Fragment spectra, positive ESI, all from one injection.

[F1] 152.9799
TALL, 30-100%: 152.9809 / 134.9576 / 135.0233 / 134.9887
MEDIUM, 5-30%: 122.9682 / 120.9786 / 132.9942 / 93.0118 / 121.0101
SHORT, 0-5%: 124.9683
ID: Reads as inorganic or metal-containing ion. Retention 1420 s.

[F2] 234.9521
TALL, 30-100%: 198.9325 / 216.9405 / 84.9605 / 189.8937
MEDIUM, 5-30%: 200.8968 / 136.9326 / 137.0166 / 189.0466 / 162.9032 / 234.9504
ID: Reads as inorganic or metal-containing ion. Retention 1424 s.

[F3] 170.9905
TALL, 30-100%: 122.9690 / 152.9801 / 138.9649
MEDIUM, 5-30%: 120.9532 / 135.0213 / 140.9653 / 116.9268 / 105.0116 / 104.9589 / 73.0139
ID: Reads as inorganic or metal-containing ion. Retention 1411 s.

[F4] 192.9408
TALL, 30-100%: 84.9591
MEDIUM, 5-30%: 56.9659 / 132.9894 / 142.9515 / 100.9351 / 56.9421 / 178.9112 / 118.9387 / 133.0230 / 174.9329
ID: Reads as inorganic or metal-containing ion. Retention 1416 s.

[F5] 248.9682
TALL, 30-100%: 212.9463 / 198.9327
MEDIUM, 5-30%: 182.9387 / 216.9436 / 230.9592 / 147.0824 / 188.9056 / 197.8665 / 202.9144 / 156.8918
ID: Reads as inorganic or metal-containing ion. Retention 1412 s.

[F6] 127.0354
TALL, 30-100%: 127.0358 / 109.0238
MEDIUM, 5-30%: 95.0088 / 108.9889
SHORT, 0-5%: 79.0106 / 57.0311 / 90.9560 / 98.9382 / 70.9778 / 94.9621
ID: Probably not a sample metabolite as such: magnesium adduct ion, MgC3H7N2O2+. This scan alone may not settle the call. Retention 1426 s.

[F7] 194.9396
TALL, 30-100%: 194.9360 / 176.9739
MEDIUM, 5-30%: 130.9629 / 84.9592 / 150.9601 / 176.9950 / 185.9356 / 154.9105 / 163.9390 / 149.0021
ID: Reads as inorganic or metal-containing ion. Retention 1421 s.

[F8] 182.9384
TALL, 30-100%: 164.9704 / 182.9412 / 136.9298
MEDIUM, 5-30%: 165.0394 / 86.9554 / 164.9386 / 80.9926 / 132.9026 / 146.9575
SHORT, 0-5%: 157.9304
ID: Reads as inorganic or metal-containing ion. Retention 1421 s.

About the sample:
Sample origin: Mus musculus
Acquired on: 6545 Q-TOF LC/MS
Study design: Bronchoalveolar lavage fluid from mice with or without induced acute respiratory distress syndrome (ARDS) was profiled by untargeted LC-MS/MS. ARDS mice received sham, LPS, or engineered extracellular vesicles (IL4 or IL10) treatments, compared with healthy controls.
Latitude and longitude as deposited: 40.00 N, 83.02 W
Extract: chloroform-methanol-water (1:3:1)
Material: bronchoalveolar lavage fluid
Health: ARDS
Treatment: ARDS, engineered EVs (IL10)
Dataset: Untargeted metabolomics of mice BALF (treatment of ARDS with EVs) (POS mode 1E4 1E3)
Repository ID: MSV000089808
